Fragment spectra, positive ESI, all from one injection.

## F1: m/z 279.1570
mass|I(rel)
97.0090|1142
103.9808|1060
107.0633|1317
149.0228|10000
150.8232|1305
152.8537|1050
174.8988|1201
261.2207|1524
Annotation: Likely formula C16H22O4 ([M+H]+, ion C16H23O4+). Class: Benzene and substituted derivatives. (p = 0.85). RT = 0.2 min.
Annotated peaks: 149.0228 C8H5O3+ loss of C8H18O
Possible structures for C16H22O4 [M+H]+ (probability): Octyl hydrogen phthalate, CCCCCCCCOC(=O)c1ccccc1C(=O)O (0.22); Diisobutyl phthalate, CC(C)COC(=O)c1ccccc1C(=O)OCC(C)C (0.06); Dibutyl phthalate, CCCCOC(=O)c1ccccc1C(=O)OCCCC (0.05); not listed (0.67)

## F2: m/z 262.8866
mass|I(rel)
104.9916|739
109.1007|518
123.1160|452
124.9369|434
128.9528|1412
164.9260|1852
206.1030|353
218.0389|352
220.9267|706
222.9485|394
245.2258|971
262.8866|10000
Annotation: Likely inorganic or metal-containing ion. (p = 0.80). RT = 0.5 min

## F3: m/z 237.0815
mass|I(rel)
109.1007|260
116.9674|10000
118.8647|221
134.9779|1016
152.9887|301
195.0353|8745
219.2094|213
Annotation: Likely calcium adduct ion: CaC8H21O3S+. (p = 0.93). RT = 0.6 min

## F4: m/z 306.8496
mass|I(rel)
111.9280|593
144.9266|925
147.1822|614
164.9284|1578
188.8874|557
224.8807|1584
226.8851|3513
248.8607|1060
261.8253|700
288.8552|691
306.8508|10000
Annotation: Likely inorganic or metal-containing ion. (p = 0.80). RT = 0.6 min

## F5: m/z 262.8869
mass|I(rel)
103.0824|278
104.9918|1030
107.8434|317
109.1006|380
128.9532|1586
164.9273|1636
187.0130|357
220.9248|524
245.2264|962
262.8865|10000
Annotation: Likely inorganic or metal-containing ion. A better scan would help confirm this. (p = 0.78). RT = 1.5 min

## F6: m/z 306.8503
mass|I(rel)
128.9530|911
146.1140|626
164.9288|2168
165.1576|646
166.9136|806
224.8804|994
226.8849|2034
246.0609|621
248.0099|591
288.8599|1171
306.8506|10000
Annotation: Likely inorganic or metal-containing ion. (p = 0.80). RT = 1.6 min

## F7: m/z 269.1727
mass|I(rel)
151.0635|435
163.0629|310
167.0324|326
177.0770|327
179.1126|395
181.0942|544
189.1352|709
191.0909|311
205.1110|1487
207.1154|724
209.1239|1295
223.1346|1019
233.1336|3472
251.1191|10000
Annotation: Ion formula C15H25O4+; adduct and structure open. A better scan would help confirm this. Some main peaks are unassigned, so the spectrum may be mixed. RT = 2.9 min

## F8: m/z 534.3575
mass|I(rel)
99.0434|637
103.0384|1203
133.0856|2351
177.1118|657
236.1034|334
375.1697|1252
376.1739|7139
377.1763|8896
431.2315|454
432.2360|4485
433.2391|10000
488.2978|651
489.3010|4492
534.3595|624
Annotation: Losses from the precursor: C2H7N to 489.3010. Low-mass fragments fit 133.0856 C6H13O3+, 103.0384 C4H7O3+, 99.0434 C5H7O2+. No formula scored well. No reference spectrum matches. RT = 3.0 min

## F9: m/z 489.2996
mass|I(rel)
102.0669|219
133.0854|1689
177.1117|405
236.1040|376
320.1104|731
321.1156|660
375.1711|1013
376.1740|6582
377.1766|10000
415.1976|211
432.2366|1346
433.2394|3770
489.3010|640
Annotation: Losses from the precursor: C4H8 to 433.2394. Low-mass fragments fit 133.0854 C6H13O3+. No formula scored well. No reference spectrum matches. RT = 3.1 min

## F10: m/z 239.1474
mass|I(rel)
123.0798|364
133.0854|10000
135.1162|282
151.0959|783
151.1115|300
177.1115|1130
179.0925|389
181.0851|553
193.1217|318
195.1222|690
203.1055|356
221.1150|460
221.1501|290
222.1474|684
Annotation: [M+H]+ of C10H22O6; probably pentaethylene glycol, OCCOCCOCCOCCOCCO or a near isomer. Class: Organooxygen compounds. (p = 0.88). RT = 3.1 min.
Annotated peaks: 195.1222 C8H19O5+ loss of C2H4O; 177.1115 C8H17O4+ loss of C2H6O2; 151.0959 C6H15O4+ loss of C4H8O2; 133.0854 C6H13O3+ loss of C4H10O3
Possible structures for C10H22O6 [M+H]+ (probability): pentaethylene glycol, OCCOCCOCCOCCOCCO (0.43); not listed (0.57)

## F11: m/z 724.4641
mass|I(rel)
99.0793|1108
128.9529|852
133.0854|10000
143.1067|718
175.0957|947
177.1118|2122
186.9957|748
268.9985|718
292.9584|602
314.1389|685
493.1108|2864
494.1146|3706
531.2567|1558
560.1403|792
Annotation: Low-mass fragments fit 143.1067 C8H15O2+, 133.0854 C6H13O3+. No formula scored well. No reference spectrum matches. RT = 3.3 min

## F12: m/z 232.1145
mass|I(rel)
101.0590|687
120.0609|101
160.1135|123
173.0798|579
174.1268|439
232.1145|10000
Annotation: Ion formula probably C8H19NNaO5+. Another ion of the same compound would help confirm this. (p = 0.70). RT = 3.4 min.
Annotated peaks: 232.1145 C8H19NNaO5+ (precursor); 173.0798 C8H13O4+ loss of H6NNaO; 101.0590 C5H9O2+ loss of C3H10NNaO3

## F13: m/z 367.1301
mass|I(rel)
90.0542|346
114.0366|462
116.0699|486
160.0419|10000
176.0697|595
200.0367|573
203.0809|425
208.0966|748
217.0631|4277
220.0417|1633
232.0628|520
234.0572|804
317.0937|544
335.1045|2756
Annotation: [M+H]+ of C17H22N2O5S, probably COC(=O)C(NC(=O)Cc1ccccc1)C1NC(C(=O)O)C(C)(C)S1. Class: Carboxylic acids and derivatives. (p = 0.72). RT = 3.6 min.
Annotated peaks: 335.1045 C16H19N2O4S+ loss of CH4O; 317.0937 C16H17N2O3S+ loss of CH6O2; 234.0572 C12H12NO2S+ loss of C5H11NO3; 232.0628 C9H14NO4S+ (piece *C(C(=O)OC)C1NC(C(=O)O)C(C)(C)S1); 220.0417 C11H10NO2S+ loss of C6H13NO3; 208.0966 C11H14NO3+ (piece *C(NC(=O)Cc1ccccc1)C(=O)OC); 203.0809 C11H11N2O2+ loss of C6H12O3S; 200.0367 C8H10NO3S+ loss of C9H13NO2; 176.0697 C10H10NO2+ loss of C7H13NO3S; 160.0419 C6H10NO2S+ (piece *C1NC(C(=O)O)C(C)(C)S1); 116.0699 C5H10NO2+; 114.0366 C5H8NS+
Possible structures for C17H22N2O5S [M+H]+ (probability): COC(=O)C(NC(=O)Cc1ccccc1)C1NC(C(=O)O)C(C)(C)S1 (0.72); not listed (0.28)

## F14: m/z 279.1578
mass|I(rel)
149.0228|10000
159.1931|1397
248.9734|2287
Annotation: Ion formula probably C16H23O4+. (p = 0.51). RT = 3.7 min.
Annotated peaks: 149.0228 C8H5O3+ loss of C8H18O
Possible structures for C16H22O4 [M+H]+ (probability): Dibutyl phthalate, CCCCOC(=O)c1ccccc1C(=O)OCCCC (0.27); not listed (0.73)

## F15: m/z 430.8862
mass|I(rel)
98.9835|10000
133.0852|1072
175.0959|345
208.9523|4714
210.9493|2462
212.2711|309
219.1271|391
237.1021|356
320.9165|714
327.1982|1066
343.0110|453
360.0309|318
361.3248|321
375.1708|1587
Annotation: Likely inorganic or metal-containing ion. (p = 0.80). RT = 3.8 min

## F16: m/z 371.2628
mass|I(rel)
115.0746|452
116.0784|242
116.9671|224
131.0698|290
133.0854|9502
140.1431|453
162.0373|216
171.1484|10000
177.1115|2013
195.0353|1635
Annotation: Low-mass fragments fit 171.1484 C9H19N2O+, 133.0854 C6H13O3+. Ranked ion formulas (unconfirmed): C18H35N4O4+, score 0.35. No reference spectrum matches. RT = 3.8 min

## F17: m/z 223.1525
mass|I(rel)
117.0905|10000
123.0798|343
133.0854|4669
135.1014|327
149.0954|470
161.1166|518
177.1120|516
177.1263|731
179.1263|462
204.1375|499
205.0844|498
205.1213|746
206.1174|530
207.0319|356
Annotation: Tentatively 3,6,9,12-Tetraoxatetradecan-1-ol, CCOCCOCCOCCOCCO (C10H22O5, [M+H]+). Class: Organooxygen compounds. (p = 0.67). RT = 3.9 min.
Annotated peaks: 179.1263 C8H19O4+ loss of C2H4O; 177.1120 C8H17O4+ loss of C2H6O; 161.1166 C8H17O3+ loss of C2H6O2; 133.0854 C6H13O3+ loss of C4H10O2; 117.0905 C6H13O2+ loss of C4H10O3
Possible structures for C10H22O5 [M+H]+ (probability): 3,6,9,12-Tetraoxatetradecan-1-ol, CCOCCOCCOCCOCCO (0.67); not listed (0.33)

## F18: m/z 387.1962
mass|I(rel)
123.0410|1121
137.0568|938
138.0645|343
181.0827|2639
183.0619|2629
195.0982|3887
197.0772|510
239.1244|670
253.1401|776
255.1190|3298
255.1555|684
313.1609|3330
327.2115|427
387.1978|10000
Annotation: Likely formula C17H32O8 ([M+Na]+, ion C17H32NaO8+). (p = 0.86). RT = 4.0 min.
Annotated peaks: 387.1978 C17H32NaO8+ (precursor); 313.1609 C14H26NaO6+ loss of C3H6O2; 255.1555 C12H24NaO4+ loss of C5H8O4; 255.1190 C11H20NaO5+ loss of C6H12O3; 253.1401 C12H22NaO4+ loss of C5H10O4; 239.1244 C11H20NaO4+ loss of C6H12O4; 197.0772 C8H14NaO4+ loss of C9H18O4; 195.0982 C9H16NaO3+ loss of C8H16O5; 183.0619 C7H12NaO4+; 181.0827 C8H14NaO3+; 137.0568 C6H10NaO2+; 123.0410 C5H8NaO2+

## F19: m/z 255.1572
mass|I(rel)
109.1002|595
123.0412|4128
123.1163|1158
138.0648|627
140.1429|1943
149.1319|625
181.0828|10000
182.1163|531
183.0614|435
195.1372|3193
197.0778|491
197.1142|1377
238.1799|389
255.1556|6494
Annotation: Ion formula probably C12H24NaO4+. (p = 0.69). RT = 4.1 min.
Annotated peaks: 255.1556 C12H24NaO4+ (precursor); 197.1142 C9H18NaO3+ loss of C3H6O; 197.0778 C8H14NaO4+ loss of C4H10; 195.1372 C12H19O2+ loss of H5NaO2; 183.0614 C7H12NaO4+ loss of C5H12; 181.0828 C8H14NaO3+ loss of C4H10O; 149.1319 C11H17+ loss of CH7NaO4; 123.1163 C9H15+ loss of C3H9NaO4; 123.0412 C5H8NaO2+ loss of C7H16O2; 109.1002 C8H13+ loss of C4H11NaO4

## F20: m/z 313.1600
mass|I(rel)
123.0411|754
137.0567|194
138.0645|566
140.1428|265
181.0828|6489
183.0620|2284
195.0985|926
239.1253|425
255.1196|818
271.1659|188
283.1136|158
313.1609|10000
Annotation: Likely formula C14H26O6 ([M+Na]+, ion C14H26NaO6+). (p = 0.87). RT = 4.1 min.
Annotated peaks: 313.1609 C14H26NaO6+ (precursor); 255.1196 C11H20NaO5+ loss of C3H6O; 239.1253 C11H20NaO4+ loss of C3H6O2; 195.0985 C9H16NaO3+ loss of C5H10O3; 183.0620 C7H12NaO4+ loss of C7H14O2; 181.0828 C8H14NaO3+ loss of C6H12O3; 123.0411 C5H8NaO2+ loss of C9H18O4

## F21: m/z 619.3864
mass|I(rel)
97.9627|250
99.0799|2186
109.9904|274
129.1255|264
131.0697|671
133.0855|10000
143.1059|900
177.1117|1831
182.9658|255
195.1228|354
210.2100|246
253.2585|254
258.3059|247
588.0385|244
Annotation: Low-mass fragments fit 143.1059 C8H15O2+, 133.0855 C6H13O3+, 131.0697 C6H11O3+, 99.0799 C6H11O+. No formula scored well. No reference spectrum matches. RT = 4.2 min

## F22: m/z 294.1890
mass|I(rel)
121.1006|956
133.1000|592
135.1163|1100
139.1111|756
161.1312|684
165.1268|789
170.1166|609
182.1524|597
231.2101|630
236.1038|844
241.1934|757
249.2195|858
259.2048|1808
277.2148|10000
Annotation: Low-mass fragments fit 165.1268 C11H17O+, 139.1111 C9H15O+, 135.1163 C10H15+, 121.1006 C9H13+. No formula scored well. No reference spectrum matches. RT = 4.3 min

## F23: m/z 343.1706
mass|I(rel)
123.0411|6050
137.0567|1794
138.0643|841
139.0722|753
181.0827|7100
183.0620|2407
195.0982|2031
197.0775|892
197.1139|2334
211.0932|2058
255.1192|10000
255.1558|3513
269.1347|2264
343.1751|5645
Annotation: Losses from the precursor: C6H10O4 to 197.1139. Ranked ion formulas (unconfirmed): C15H28NaO7+, score 0.14. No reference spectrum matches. RT = 4.4 min

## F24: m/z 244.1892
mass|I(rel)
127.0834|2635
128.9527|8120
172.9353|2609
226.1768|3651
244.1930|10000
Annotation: Ion formula probably C13H26NO3+. A better scan would help confirm this. RT = 4.4 min

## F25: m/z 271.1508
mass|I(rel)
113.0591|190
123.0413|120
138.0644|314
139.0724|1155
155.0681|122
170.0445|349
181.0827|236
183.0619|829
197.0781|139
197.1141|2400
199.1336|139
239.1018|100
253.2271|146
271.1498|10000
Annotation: No formula scored well. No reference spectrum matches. RT = 4.5 min

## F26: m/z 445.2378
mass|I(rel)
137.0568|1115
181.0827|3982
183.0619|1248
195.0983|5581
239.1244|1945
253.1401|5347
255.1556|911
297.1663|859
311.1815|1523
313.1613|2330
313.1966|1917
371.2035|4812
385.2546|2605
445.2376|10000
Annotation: Ion formula probably C20H38NaO9+. (p = 0.69). RT = 4.6 min.
Annotated peaks: 445.2376 C20H38NaO9+ (precursor); 371.2035 C17H32NaO7+ loss of C3H6O2; 313.1966 C15H30NaO5+ loss of C5H8O4; 313.1613 C14H26NaO6+ loss of C6H12O3; 311.1815 C15H28NaO5+ loss of C5H10O4; 297.1663 C14H26NaO5+ loss of C6H12O4; 255.1556 C12H24NaO4+ loss of C8H14O5; 253.1401 C12H22NaO4+ loss of C8H16O5; 239.1244 C11H20NaO4+; 195.0983 C9H16NaO3+; 183.0619 C7H12NaO4+; 181.0827 C8H14NaO3+; 137.0568 C6H10NaO2+

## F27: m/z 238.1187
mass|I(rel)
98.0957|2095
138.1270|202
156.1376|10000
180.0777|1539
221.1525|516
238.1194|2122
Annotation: Low-mass fragments fit 156.1376 C9H18NO+, 98.0957 C6H12N+. Ranked ion formulas (unconfirmed): C9H21NO4P+, score 0.32. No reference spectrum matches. RT = 5.0 min

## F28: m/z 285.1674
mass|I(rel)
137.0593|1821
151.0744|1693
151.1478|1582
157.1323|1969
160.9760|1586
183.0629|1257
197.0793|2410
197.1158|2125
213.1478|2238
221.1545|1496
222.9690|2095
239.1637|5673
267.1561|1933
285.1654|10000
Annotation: Ion formula C15H25O5+; adduct and structure open. RT = 5.0 min

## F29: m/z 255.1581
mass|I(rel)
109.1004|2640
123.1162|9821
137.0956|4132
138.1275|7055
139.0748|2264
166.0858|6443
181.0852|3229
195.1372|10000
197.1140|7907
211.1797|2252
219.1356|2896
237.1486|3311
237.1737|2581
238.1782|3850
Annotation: Ion formula probably C14H23O4+. RT = 5.1 min

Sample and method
Organism or sample type: Homo sapiens
Instrument: LTQ Orbitrap Velos
Preparation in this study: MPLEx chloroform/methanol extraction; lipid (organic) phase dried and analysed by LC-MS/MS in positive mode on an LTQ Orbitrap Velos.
Method: lipidomics, positive mode
Treatment: MERS-CoV delta4b mutant infection
Time: 24 hours
Material: Calu-3 2B4 cells
Data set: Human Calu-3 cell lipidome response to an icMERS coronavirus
